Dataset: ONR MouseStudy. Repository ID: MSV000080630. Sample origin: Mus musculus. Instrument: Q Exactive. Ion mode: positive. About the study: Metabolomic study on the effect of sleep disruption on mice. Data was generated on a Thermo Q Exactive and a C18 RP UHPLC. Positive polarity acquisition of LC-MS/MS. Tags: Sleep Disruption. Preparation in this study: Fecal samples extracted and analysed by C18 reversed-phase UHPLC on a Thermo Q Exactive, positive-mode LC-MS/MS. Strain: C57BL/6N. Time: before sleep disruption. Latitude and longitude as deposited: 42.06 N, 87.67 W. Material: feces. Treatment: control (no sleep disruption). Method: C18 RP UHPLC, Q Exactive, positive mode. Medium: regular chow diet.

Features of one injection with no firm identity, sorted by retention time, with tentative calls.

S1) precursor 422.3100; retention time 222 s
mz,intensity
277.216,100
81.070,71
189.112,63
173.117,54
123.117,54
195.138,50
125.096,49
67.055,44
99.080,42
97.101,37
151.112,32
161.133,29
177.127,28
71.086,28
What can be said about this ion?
Probably MG 18:1;O3, C21H40O7, as [M+NH4]+.
Peak assignments: 67.055 C5H7+ | 71.086 C5H11+ | 81.070 C6H9+ | 97.101 C7H13+ | 99.080 C6H11O+ | 123.117 C9H15+ | 125.096 C8H13O+ | 151.112 C10H15O+ | 161.133 C12H17+ | 173.117 C9H17O3+ | 177.127 C12H17O+ | 189.112 C9H17O4+ | 195.138 C12H19O2+ | 277.216 C18H29O2+

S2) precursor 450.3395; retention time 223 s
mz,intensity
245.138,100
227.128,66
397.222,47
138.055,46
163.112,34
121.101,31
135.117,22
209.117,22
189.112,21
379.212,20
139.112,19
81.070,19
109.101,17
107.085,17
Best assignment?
Small ions: 135.117 C10H15+, 121.101 C9H13+, 109.101 C8H13+, 107.085 C8H11+, 81.070 C6H9+. No confident formula. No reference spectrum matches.

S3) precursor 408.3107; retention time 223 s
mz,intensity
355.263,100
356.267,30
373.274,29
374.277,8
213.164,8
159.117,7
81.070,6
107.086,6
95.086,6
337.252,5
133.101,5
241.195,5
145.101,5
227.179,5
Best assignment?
Tentatively 7alpha-hydroxy-3-oxo-5beta-cholan-24-oate, CC(CCC(=O)O)C1CCC2C3C(O)CC4CC(=O)CCC4(C)C3CCC12C or a related isomer (C24H38O4, [M+NH4]+). Class: Steroids and steroid derivatives.
Peak assignments: 81.070 C6H9+ | 95.086 C7H11+ | 107.086 C8H11+ | 133.101 C10H13+ | 145.101 C11H13+ | 159.117 C12H15+ | 213.164 C16H21+ | 337.252 C24H33O+ | 355.263 C24H35O2+ | 373.274 C24H37O3+
Chance of each structure for C24H38O4 [M+NH4]+: Apocholic acid, CC(CCC(=O)O)C1CCC2=C3CCC4CC(O)CCC4(C)C3CC(O)C21C 0.30 | 7alpha-hydroxy-3-oxo-5beta-cholan-24-oate, CC(CCC(=O)O)C1CCC2C3C(O)CC4CC(=O)CCC4(C)C3CCC12C 0.12 | something else 0.58

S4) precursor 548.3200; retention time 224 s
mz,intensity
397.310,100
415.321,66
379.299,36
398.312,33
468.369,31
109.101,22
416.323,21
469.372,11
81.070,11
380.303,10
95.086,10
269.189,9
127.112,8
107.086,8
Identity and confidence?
Ion formula probably C27H50NO8S+.

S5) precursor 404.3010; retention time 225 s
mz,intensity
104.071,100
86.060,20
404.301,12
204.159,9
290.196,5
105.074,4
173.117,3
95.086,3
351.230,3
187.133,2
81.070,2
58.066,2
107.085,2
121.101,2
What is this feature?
Ion formula probably C21H42NO6+. A better scan would help confirm this.
Peak assignments: 86.060 C4H8NO+ | 104.071 C4H10NO2+ | 204.159 C10H22NO3+ | 290.196 C14H28NO5+ | 404.301 precursor

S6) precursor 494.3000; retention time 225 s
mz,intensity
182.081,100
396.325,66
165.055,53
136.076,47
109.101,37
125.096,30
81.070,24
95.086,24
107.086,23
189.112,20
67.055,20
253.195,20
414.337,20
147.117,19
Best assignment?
Neutral losses: H3PO4 to 396.325. Small ions: 147.117 C11H15+, 109.101 C8H13+, 107.086 C8H11+, 95.086 C7H11+, 81.070 C6H9+, 67.055 C5H7+. No confident formula. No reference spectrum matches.

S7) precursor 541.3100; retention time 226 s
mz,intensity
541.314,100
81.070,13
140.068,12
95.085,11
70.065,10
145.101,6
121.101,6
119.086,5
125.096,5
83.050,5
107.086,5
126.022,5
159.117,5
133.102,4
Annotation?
Small ions: 159.117 C12H15+, 145.101 C11H13+, 133.102 C10H13+, 121.101 C9H13+, 119.086 C9H11+, 107.086 C8H11+, 95.085 C7H11+, 81.070 C6H9+, 70.065 C4H8N+. Possible markers: 70.065 (proline immonium). No confident formula. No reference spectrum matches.

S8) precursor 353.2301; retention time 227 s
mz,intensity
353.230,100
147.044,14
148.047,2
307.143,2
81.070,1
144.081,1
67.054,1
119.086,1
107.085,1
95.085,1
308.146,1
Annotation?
Ion formula probably C18H34NaO5+. A better scan would help confirm this.

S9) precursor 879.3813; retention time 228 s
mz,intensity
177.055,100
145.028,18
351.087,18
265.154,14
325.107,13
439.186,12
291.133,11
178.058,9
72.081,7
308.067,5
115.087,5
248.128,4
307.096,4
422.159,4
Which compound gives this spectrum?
Ion C48H55N4O12+, likely [M+H]+ of C48H54N4O12; structure open.
Peak assignments: 72.081 C4H10N+ | 115.087 C5H11N2O+ | 145.028 C9H5O2+ | 177.055 C10H9O3+ | 248.128 C14H18NO3+ | 265.154 C14H21N2O3+ | 291.133 C15H19N2O4+ | 308.067 C16H10N3O4+ | 439.186 C24H27N2O6+

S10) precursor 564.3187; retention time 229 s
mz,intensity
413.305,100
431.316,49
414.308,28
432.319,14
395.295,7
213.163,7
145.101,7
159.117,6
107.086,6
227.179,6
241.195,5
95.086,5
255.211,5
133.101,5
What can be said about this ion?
Ion C27H50NO9S+, likely [M+NH4]+ of C27H46O9S; structure open.

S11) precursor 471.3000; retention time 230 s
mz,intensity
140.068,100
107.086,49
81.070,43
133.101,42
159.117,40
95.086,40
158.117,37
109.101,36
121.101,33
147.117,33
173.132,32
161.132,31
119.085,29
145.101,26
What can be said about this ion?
Small ions: 173.132 C13H17+, 161.132 C12H17+, 159.117 C12H15+, 147.117 C11H15+, 145.101 C11H13+, 133.101 C10H13+, 121.101 C9H13+, 119.085 C9H11+, 109.101 C8H13+, 107.086 C8H11+, 95.086 C7H11+, 81.070 C6H9+. No confident formula. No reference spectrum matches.

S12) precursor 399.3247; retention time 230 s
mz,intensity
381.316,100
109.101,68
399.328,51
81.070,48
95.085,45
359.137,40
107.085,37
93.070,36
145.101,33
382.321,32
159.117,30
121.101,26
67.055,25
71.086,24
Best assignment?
Neutral losses: H2O to 381.316. Small ions: 159.117 C12H15+, 145.101 C11H13+, 121.101 C9H13+, 109.101 C8H13+, 107.085 C8H11+, 95.085 C7H11+, 93.070 C7H9+, 81.070 C6H9+, 71.086 C5H11+, 67.055 C5H7+. No confident formula. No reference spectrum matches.

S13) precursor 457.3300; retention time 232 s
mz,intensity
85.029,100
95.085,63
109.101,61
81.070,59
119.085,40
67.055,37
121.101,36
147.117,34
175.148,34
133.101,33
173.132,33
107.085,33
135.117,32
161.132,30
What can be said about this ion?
Small ions: 173.132 C13H17+, 161.132 C12H17+, 147.117 C11H15+, 135.117 C10H15+, 133.101 C10H13+, 121.101 C9H13+, 119.085 C9H11+, 109.101 C8H13+, 107.085 C8H11+, 95.085 C7H11+, 85.029 C4H5O2+, 81.070 C6H9+, 67.055 C5H7+. No confident formula. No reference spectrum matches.

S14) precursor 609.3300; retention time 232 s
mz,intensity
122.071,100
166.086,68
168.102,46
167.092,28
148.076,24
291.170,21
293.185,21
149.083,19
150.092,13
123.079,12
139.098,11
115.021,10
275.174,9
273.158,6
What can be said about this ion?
Ion C33H45N4O7+, likely [M+H]+ of C33H44N4O7; structure open. A better scan would help confirm this.
Peak assignments: 122.071 C6H8N3+ | 123.079 C8H11O+ | 139.098 C6H11N4+ | 148.076 C9H10NO+ | 149.083 C7H9N4+ | 150.092 C9H12NO+ | 166.086 C9H12NO2+ | 168.102 C9H14NO2+ | 275.174 C16H23N2O2+ | 291.170 C16H23N2O3+ | 293.185 C16H25N2O3+

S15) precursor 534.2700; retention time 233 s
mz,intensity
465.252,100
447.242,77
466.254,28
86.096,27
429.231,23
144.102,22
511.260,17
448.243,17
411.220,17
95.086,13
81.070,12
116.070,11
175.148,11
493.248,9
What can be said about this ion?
Small ions: 116.070 C5H10NO2+, 95.086 C7H11+, 86.096 C5H12N+, 81.070 C6H9+. Possible markers: 86.096 (leucine or isoleucine immonium). No confident formula. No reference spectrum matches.
